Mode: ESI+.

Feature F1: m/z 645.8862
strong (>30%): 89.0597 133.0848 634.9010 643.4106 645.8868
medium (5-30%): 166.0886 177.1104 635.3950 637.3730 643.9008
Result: By mass alone: 89.0597 C4H9O2+. Often a marker: 89.0597 (polyethylene glycol unit); isomers are possible. Elutes at 3.6 min.

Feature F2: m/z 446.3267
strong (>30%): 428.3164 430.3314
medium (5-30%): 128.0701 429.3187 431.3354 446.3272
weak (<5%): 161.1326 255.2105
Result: Composition C27H44NO4+; not identified further. Elutes at 3.8 min.

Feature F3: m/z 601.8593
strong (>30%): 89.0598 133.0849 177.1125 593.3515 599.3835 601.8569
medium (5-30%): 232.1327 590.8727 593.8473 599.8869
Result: By mass alone: 89.0598 C4H9O2+. Often a marker: 89.0598 (polyethylene glycol unit); isomers are possible. Elutes at 3.6 min.

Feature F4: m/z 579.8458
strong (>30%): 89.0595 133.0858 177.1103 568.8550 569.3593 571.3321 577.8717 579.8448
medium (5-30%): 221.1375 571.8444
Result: By mass alone: 133.0858 C6H13O3+, 89.0595 C4H9O2+. Often a marker: 133.0858 (polyethylene glycol unit), 89.0595 (polyethylene glycol unit); isomers are possible. Elutes at 3.5 min.

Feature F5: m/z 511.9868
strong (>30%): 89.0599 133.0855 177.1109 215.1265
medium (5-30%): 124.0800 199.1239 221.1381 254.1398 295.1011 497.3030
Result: By mass alone: 89.0599 C4H9O2+. Often a marker: 89.0599 (polyethylene glycol unit); isomers are possible. Elutes at 3.8 min.

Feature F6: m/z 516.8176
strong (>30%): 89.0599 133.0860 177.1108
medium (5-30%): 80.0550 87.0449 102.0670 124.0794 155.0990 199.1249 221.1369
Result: By mass alone: 133.0860 C6H13O3+, 89.0599 C4H9O2+, 87.0449 C4H7O2+. Often a marker: 133.0860 (polyethylene glycol unit), 89.0599 (polyethylene glycol unit); isomers are possible. Elutes at 3.5 min.

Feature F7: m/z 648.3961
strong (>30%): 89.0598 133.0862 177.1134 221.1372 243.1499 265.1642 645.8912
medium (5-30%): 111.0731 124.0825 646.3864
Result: Best ion formula, uncertain: C32H58NO12+. Confidence 0.61. Elutes at 3.7 min.
Peaks:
- 89.0598 C4H9O2+
- 133.0862 C6H13O3+
- 177.1134 C11H15NO+•
- 221.1372 C10H21O5+
- 265.1642 C12H25O6+

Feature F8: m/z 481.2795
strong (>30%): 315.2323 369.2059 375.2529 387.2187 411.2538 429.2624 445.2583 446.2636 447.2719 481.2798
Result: Likely formula C26H40O8 ([M+H]+, ion C26H41O8+). Confidence 0.78. Elutes at 3.6 min.
Peaks:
- 315.2323 C21H31O2+
- 369.2059 C23H29O4+
- 375.2529 C23H35O4+
- 445.2583 C26H37O6+ (2 H2O lost)
- 481.2798 C26H41O8+ (precursor)

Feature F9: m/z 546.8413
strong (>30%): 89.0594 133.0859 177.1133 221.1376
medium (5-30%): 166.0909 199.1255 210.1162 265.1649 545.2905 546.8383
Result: By mass alone: 133.0859 C6H13O3+, 89.0594 C4H9O2+. Often a marker: 133.0859 (polyethylene glycol unit), 89.0594 (polyethylene glycol unit); isomers are possible. Elutes at 3.5 min.

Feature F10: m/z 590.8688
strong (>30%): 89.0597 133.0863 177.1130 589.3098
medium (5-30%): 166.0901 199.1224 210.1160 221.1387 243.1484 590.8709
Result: By mass alone: 133.0863 C6H13O3+, 89.0597 C4H9O2+. Often a marker: 133.0863 (polyethylene glycol unit), 89.0597 (polyethylene glycol unit); isomers are possible. Elutes at 3.6 min.

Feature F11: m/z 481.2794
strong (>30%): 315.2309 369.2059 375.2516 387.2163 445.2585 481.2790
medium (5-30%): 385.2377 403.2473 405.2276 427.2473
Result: Likely formula C26H40O8 ([M+H]+, ion C26H41O8+). Confidence 0.80. Elutes at 3.6 min.
Peaks:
- 315.2309 C21H31O2+
- 369.2059 C23H29O4+
- 375.2516 C23H35O4+
- 385.2377 C24H33O4+ (C2H8O4 lost)
- 387.2163 C23H31O5+ (C3H10O3 lost)
- 403.2473 C24H35O5+ (C2H6O3 lost)
- 405.2276 C23H33O6+ (C3H8O2 lost)
- 427.2473 C26H35O5+ (3 H2O lost)
- 445.2585 C26H37O6+ (2 H2O lost)
- 481.2790 C26H41O8+ (precursor)

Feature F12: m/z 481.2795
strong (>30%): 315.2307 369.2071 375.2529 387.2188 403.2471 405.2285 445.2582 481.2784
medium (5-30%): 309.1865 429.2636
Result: Likely formula C26H40O8 ([M+H]+, ion C26H41O8+). Confidence 0.79. Elutes at 3.7 min.
Peaks:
- 315.2307 C21H31O2+
- 369.2071 C23H29O4+
- 375.2529 C23H35O4+
- 403.2471 C24H35O5+ (C2H6O3 lost)
- 405.2285 C23H33O6+ (C3H8O2 lost)
- 445.2582 C26H37O6+ (2 H2O lost)
- 481.2784 C26H41O8+ (precursor)

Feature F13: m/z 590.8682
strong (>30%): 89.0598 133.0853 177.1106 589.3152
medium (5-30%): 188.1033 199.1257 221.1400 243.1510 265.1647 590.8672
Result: By mass alone: 89.0598 C4H9O2+. Often a marker: 89.0598 (polyethylene glycol unit); isomers are possible. Elutes at 3.6 min.

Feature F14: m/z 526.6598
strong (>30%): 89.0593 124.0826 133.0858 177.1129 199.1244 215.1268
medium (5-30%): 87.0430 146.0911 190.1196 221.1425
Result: By mass alone: 89.0593 C4H9O2+, 87.0430 C4H7O2+. Often a marker: 89.0593 (polyethylene glycol unit); isomers are possible. Elutes at 3.8 min.

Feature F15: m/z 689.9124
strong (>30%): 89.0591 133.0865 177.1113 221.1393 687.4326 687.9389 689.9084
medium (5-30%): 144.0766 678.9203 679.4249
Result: By mass alone: 133.0865 C6H13O3+, 89.0591 C4H9O2+. Often a marker: 133.0865 (polyethylene glycol unit), 89.0591 (polyethylene glycol unit); isomers are possible. Elutes at 3.7 min.

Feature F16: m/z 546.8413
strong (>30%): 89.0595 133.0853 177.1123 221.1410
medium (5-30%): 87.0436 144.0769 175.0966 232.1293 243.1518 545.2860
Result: By mass alone: 89.0595 C4H9O2+, 87.0436 C4H7O2+. Often a marker: 89.0595 (polyethylene glycol unit); isomers are possible. Elutes at 3.5 min.

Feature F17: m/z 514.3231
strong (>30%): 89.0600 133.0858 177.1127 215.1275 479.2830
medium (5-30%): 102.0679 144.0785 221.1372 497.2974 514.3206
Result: Likely formula C23H44O11 ([M+NH4]+, ion C23H48NO11+). Confidence 0.90. Elutes at 3.8 min.
Peaks:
- 89.0600 C4H9O2+
- 133.0858 C6H13O3+
- 177.1127 C8H17O4+
- 215.1275 C11H19O4+
- 221.1372 C10H21O5+
- 479.2830 C23H43O10+ (H2O + NH3 lost)
- 497.2974 C23H45O11+ (NH3 lost)
- 514.3206 C23H48NO11+ (precursor)
Candidates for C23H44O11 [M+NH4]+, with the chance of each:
- O=C(O)CCCCCCCC(=O)OCCOCCOCCOCCOCCOCCOCCO (in silico), p=0.18
- something else, p=0.82

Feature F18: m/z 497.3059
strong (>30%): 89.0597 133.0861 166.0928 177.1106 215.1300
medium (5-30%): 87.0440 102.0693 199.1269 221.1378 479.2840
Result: By mass alone: 133.0861 C6H13O3+, 89.0597 C4H9O2+, 87.0440 C4H7O2+. Often a marker: 133.0861 (polyethylene glycol unit), 89.0597 (polyethylene glycol unit); isomers are possible. Elutes at 3.8 min.

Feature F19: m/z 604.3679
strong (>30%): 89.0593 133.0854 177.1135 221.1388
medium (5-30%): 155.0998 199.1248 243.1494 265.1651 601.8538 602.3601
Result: Best ion formula, uncertain: C30H54NO11+. This scan alone may not settle the call. Confidence 0.85. Elutes at 3.6 min.
Peaks:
- 89.0593 C4H9O2+
- 133.0854 C6H13O3+
- 177.1135 C11H15NO+•
- 221.1388 C10H21O5+
- 265.1651 C12H25O6+

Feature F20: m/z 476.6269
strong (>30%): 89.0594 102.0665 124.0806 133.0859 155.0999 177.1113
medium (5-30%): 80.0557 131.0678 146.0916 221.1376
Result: By mass alone: 146.0916 C5H12N3O2+, 133.0859 C6H13O3+, 89.0594 C4H9O2+. Often a marker: 133.0859 (polyethylene glycol unit), 89.0594 (polyethylene glycol unit); isomers are possible. Elutes at 3.7 min.

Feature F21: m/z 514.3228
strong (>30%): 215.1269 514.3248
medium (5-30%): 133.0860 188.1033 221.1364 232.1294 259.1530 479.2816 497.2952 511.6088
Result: Likely formula C23H44O11 ([M+NH4]+, ion C23H48NO11+). This scan alone may not settle the call. Confidence 0.85. Elutes at 3.8 min.
Peaks:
- 133.0860 C6H13O3+
- 215.1269 C11H19O4+
- 259.1530 C13H23O5+
- 479.2816 C23H43O10+ (H2O + NH3 lost)
- 497.2952 C23H45O11+ (NH3 lost)
- 514.3248 C23H48NO11+ (precursor)
Candidates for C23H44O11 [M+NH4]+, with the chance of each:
- O=C(O)CCCCCCCC(=O)OCCOCCOCCOCCOCCOCCOCCO (in silico), p=0.15
- something else, p=0.85

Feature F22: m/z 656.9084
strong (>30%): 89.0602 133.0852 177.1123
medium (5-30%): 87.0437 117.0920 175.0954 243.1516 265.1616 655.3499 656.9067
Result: By mass alone: 89.0602 C4H9O2+, 87.0437 C4H7O2+. Often a marker: 89.0602 (polyethylene glycol unit); isomers are possible. Elutes at 3.7 min.

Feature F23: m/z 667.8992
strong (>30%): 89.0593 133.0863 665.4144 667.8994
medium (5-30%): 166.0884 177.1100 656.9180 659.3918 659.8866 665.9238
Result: By mass alone: 133.0863 C6H13O3+, 89.0593 C4H9O2+. Often a marker: 133.0863 (polyethylene glycol unit), 89.0593 (polyethylene glycol unit); isomers are possible. Elutes at 3.7 min.

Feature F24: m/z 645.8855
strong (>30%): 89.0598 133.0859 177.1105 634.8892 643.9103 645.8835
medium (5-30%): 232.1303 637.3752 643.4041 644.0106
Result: By mass alone: 133.0859 C6H13O3+, 89.0598 C4H9O2+. Often a marker: 133.0859 (polyethylene glycol unit), 89.0598 (polyethylene glycol unit); isomers are possible. Elutes at 3.6 min.

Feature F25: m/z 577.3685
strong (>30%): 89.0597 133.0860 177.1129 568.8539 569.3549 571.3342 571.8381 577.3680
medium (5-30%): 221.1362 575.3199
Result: By mass alone: 133.0860 C6H13O3+, 89.0597 C4H9O2+. Often a marker: 133.0860 (polyethylene glycol unit), 89.0597 (polyethylene glycol unit); isomers are possible. Elutes at 3.5 min.

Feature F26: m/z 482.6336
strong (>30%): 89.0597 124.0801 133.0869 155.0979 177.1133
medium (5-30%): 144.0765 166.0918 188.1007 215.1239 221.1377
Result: By mass alone: 89.0597 C4H9O2+. Often a marker: 89.0597 (polyethylene glycol unit); isomers are possible. Elutes at 3.7 min.

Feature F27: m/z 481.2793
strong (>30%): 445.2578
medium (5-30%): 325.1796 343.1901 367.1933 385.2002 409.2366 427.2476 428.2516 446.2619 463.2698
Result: Best ion formula, uncertain: C26H41O8+. Confidence 0.64. Elutes at 3.6 min.
Peaks:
- 385.2002 C23H29O5+ (C3H12O3 lost)
- 409.2366 C26H33O4+ (H8O4 lost)
- 427.2476 C26H35O5+ (3 H2O lost)
- 445.2578 C26H37O6+ (2 H2O lost)
- 463.2698 C26H39O7+ (H2O lost)

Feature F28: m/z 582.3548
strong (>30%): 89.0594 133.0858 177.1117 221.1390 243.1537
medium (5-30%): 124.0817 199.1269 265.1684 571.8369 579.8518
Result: By mass alone: 133.0858 C6H13O3+, 89.0594 C4H9O2+. Often a marker: 133.0858 (polyethylene glycol unit), 89.0594 (polyethylene glycol unit); isomers are possible. Elutes at 3.6 min.

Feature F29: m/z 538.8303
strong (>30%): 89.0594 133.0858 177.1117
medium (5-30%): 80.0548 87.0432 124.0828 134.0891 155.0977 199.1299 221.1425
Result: By mass alone: 89.0594 C4H9O2+, 87.0432 C4H7O2+. Often a marker: 89.0594 (polyethylene glycol unit); isomers are possible. Elutes at 3.5 min.

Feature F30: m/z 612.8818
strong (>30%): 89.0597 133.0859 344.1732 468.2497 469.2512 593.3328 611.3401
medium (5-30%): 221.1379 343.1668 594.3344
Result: By mass alone: 133.0859 C6H13O3+, 89.0597 C4H9O2+. Often a marker: 133.0859 (polyethylene glycol unit), 89.0597 (polyethylene glycol unit); isomers are possible. Elutes at 3.6 min.

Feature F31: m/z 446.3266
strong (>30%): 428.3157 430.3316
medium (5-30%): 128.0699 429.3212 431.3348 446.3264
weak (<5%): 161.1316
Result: Composition C27H44NO4+; not identified further. Elutes at 3.8 min.

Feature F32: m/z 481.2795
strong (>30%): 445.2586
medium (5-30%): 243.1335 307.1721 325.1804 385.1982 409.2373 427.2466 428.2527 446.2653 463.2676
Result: Best ion formula, uncertain: C26H41O8+. Another ion of the same compound would help confirm this. Confidence 0.67. Elutes at 3.6 min.
Peaks:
- 385.1982 C23H29O5+ (C3H12O3 lost)
- 409.2373 C26H33O4+ (H8O4 lost)
- 427.2466 C26H35O5+ (3 H2O lost)
- 445.2586 C26H37O6+ (2 H2O lost)
- 446.2653 C26H38O6+•
- 463.2676 C26H39O7+ (H2O lost)

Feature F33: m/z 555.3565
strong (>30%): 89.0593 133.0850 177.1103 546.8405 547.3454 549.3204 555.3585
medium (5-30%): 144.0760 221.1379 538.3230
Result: Best ion formula, uncertain: C30H51O9+. This scan alone may not settle the call. Much of the strong signal is not assigned to this ion. Elutes at 3.5 min.

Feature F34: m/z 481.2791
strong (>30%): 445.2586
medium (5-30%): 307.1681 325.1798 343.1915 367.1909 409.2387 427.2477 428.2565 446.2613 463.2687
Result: Best ion formula, uncertain: C26H41O8+. Confidence 0.64. Elutes at 3.6 min.
Peaks:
- 367.1909 C23H27O4+
- 409.2387 C26H33O4+ (H8O4 lost)
- 427.2477 C26H35O5+ (3 H2O lost)
- 445.2586 C26H37O6+ (2 H2O lost)
- 463.2687 C26H39O7+ (H2O lost)

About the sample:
Organism or sample type: Homo sapiens
Acquired on: maXis impact HD
Method: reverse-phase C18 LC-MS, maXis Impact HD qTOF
Extract: 90% ethanol-water
Material: stool (fecal swab)
Study: American Gut Phase 1 - Metabolomics
